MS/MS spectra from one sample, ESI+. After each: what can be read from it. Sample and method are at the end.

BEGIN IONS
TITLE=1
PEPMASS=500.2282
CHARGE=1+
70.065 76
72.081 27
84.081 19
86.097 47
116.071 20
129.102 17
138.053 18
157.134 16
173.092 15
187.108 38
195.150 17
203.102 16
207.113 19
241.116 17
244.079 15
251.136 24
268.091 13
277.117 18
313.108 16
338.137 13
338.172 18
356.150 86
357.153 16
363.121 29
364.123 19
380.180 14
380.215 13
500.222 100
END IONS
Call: Small ions: 157.134 C8H17N2O+, 129.102 C6H13N2O+, 116.071 C5H10NO2+, 86.097 C5H12N+, 84.081 C5H10N+, 72.081 C4H10N+, 70.065 C4H8N+. Often a marker: 86.097 (leucine or isoleucine immonium), 84.081 (lysine or pipecolate immonium), 70.065 (proline immonium); isomers are possible. RT 69 s.

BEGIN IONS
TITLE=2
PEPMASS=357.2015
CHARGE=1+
70.065 8 C4H8N+
72.081 9 C4H10N+
81.034 5 C5H5O+
84.081 10 C5H10N+
86.096 20 C5H12N+
87.044 8 C4H7O2+
89.060 19 C4H9O2+
96.044 5 C5H6NO+
103.039 25 C4H7O3+
116.071 20 C5H10NO2+
129.102 53 C6H13N2O+
133.086 13 C6H13O3+
150.091 100 C9H12NO+
154.086 9 C8H12NO2+
159.089 5
164.107 14 C10H14NO+ (loss of C7H15NO5)
180.102 14 C10H14NO2+ (loss of C7H15NO4)
182.118 18 C10H16NO2+ (loss of C7H13NO4)
198.112 18 C10H16NO3+ (loss of C7H13NO3)
210.113 26 C11H16NO3+ (loss of C6H13NO3)
215.139 4 C10H19N2O3+ (loss of C7H10O3)
242.186 8
263.175 11 C15H23N2O2+ (loss of C2H6O4)
291.170 5 C16H23N2O3+ (loss of CH6O3)
309.180 86 C16H25N2O4+ (loss of CH4O2)
310.183 6
339.192 17 C17H27N2O5+ (loss of H2O)
357.202 10 precursor
END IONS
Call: Best ion formula, uncertain: C17H29N2O6+. A better scan would help confirm this. Estimated probability 0.79. RT 68 s.

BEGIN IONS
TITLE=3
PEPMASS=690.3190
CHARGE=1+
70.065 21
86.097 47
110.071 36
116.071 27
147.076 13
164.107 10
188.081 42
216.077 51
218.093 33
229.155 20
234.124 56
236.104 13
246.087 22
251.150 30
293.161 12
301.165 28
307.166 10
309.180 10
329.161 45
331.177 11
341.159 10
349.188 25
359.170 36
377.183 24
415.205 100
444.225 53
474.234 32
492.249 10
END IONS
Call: Small ions: 164.107 C10H14NO+, 147.076 C5H11N2O3+, 116.071 C5H10NO2+, 86.097 C5H12N+, 70.065 C4H8N+. Often a marker: 86.097 (leucine or isoleucine immonium), 70.065 (proline immonium); isomers are possible. RT 68 s.

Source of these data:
Organism or sample type: Homo sapiens
Acquired on: Q Exactive
Study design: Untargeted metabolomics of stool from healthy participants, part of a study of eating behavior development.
Sample: material: stool; method: C18 RP-UHPLC, Q Exactive, positive mode; extract: ethanol-water (9:1); clinical group: healthy
Project: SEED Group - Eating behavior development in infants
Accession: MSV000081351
